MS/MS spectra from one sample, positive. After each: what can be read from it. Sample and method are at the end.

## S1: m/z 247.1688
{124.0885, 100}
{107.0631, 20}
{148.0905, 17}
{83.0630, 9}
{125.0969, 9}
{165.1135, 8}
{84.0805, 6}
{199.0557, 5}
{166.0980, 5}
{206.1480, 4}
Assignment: The ion at 124.0885 would be the monomer if this is a proton-bound dimer. Formula candidates: C16H23O2+ (score 0.32, explains 37%); C11H24ClN4+ (score 0.10, explains 60%). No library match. Elutes at 5.4 min.

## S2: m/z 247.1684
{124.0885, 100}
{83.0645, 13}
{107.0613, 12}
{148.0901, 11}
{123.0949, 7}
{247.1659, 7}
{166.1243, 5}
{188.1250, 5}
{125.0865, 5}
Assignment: The ion at 124.0885 would be the monomer if this is a proton-bound dimer. Formula candidates: C16H23O2+ (score 0.58, explains 45%). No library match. Elutes at 5.4 min.

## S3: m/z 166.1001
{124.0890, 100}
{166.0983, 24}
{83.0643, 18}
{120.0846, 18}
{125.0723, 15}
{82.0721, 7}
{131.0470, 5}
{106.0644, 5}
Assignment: Likely formula C8H11N3O ([M+H]+, ion C8H12N3O+). Elutes at 5.4 min.

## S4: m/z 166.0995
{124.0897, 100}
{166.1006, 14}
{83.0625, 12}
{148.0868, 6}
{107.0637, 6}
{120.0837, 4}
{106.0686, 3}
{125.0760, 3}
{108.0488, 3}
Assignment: Likely formula C8H11N3O ([M+H]+, ion C8H12N3O+). Elutes at 5.4 min.

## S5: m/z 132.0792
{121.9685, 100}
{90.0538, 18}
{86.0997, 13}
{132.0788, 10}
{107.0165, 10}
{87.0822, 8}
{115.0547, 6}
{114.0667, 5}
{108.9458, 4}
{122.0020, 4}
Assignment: No formula scored well. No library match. Elutes at 5.8 min.

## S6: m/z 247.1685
{124.0881, 100} (C6H10N3+)
{148.0872, 43} (C8H10N3+ (loss of C4H9N3))
{165.1181, 18}
{247.1678, 16} (precursor)
{125.0948, 11}
{107.0621, 9} (C6H7N2+)
{85.0322, 8}
{149.0611, 8}
{83.0611, 6} (C4H7N2+)
{120.9629, 6}
Assignment: Ion formula probably C12H19N6+. Confidence 0.74. Elutes at 5.4 min.

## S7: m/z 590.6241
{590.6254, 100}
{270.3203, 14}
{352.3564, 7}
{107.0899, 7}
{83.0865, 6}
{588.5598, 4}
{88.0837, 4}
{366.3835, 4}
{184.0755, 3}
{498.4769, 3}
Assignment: Ion formula probably C40H80NO+. Elutes at 5.6 min.

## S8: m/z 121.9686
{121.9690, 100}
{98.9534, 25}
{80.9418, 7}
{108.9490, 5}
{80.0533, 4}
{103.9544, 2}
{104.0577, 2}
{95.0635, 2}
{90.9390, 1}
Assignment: Reads as inorganic or metal-containing ion. Confidence 0.80. Elutes at 5.6 min.

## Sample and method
MS platform: maXis
Preparation in this study: Tissue homogenized with a bead in 50% methanol (aqueous), then 3:1 dichloromethane:methanol (organic). Kinetex C8 column, water/acetonitrile with 0.1% formic acid, maXis Impact HD QTOF, positive mode, data-dependent MS/MS.
Run type: pooled QC
Method: aqueous extract
Project: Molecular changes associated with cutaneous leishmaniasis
